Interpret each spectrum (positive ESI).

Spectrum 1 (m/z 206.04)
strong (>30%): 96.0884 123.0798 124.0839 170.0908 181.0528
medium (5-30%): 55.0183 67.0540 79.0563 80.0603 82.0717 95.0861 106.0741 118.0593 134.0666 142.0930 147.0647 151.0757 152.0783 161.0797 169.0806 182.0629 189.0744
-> Reads as siloxane background ion. A better scan would help confirm this. The spectrum may be mixed. Observed at 4.3 min.

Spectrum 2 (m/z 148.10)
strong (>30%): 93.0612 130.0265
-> Reads as inorganic or metal-containing ion. A better scan would help confirm this. Observed at 4.3 min.

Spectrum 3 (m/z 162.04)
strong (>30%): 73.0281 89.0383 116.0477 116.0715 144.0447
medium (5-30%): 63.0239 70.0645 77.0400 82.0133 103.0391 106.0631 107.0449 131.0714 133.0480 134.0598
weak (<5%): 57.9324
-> Low-mass fragments fit 103.0391 C4H7O3+, 73.0281 C3H5O2+. Observed at 4.5 min.

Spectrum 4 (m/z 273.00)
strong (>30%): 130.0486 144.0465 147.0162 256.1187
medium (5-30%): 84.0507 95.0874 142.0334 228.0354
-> Reads as inorganic or metal-containing ion. A better scan would help confirm this. Observed at 4.6 min.

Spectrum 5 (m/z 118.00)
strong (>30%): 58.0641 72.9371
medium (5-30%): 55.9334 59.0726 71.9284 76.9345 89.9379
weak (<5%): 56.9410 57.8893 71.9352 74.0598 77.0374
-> Reads as inorganic or metal-containing ion. Observed at 4.6 min.

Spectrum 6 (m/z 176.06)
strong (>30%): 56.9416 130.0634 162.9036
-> Reads as inorganic or metal-containing ion. A better scan would help confirm this. The spectrum may be mixed. Observed at 4.8 min.

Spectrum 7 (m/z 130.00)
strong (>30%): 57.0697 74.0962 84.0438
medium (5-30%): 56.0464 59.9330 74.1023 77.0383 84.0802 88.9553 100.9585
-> Reads as inorganic or metal-containing ion. A better scan would help confirm this. Observed at 4.8 min.

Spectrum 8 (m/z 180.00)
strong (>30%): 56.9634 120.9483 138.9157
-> Reads as inorganic or metal-containing ion. Observed at 4.8 min.

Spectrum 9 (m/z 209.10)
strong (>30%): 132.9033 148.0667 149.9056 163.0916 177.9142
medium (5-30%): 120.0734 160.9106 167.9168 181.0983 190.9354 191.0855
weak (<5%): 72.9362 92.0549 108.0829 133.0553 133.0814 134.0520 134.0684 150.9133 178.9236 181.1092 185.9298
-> Reads as inorganic or metal-containing ion. A better scan would help confirm this. Observed at 4.8 min.

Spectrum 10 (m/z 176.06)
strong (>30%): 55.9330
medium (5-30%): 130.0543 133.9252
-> Reads as inorganic or metal-containing ion. A better scan would help confirm this. Observed at 4.8 min.

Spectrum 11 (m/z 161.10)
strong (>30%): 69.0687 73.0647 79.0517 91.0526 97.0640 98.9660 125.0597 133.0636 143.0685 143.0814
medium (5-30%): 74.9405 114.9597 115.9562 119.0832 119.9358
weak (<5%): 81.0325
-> Reads as inorganic or metal-containing ion. A better scan would help confirm this. Observed at 4.8 min.

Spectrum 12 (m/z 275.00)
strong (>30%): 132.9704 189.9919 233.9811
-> Reads as inorganic or metal-containing ion. A better scan would help confirm this. Observed at 4.8 min.

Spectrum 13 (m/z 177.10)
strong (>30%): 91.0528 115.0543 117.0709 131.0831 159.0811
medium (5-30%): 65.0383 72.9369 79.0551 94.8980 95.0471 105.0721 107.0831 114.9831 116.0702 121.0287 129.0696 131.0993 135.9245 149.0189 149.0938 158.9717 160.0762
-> Low-mass fragments fit 116.0702 C5H10NO2+, 65.0383 C5H5+. Observed at 4.9 min.

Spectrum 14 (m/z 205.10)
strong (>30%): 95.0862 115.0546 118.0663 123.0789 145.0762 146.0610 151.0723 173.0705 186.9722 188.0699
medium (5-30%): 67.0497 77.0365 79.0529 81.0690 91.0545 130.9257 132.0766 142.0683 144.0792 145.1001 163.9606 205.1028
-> Low-mass fragments fit 115.0546 C9H7+, 91.0545 C7H7+. Commonly read as 91.0545 (benzyl or tropylium), though other structures fit. Observed at 4.9 min.

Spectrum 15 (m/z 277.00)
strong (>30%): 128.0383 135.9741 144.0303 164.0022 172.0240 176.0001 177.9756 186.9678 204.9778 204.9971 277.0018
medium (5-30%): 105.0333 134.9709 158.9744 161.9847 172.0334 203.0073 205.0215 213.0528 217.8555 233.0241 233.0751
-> Reads as inorganic or metal-containing ion. A better scan would help confirm this. Observed at 4.9 min.

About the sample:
Organism: Mus musculus
Acquired on: ABI Sciex 5600 TripleTOF
Material: serum
Genotype: Ahr heterozygous (Ahr+/-)
Treatment: none (chow diet)
Run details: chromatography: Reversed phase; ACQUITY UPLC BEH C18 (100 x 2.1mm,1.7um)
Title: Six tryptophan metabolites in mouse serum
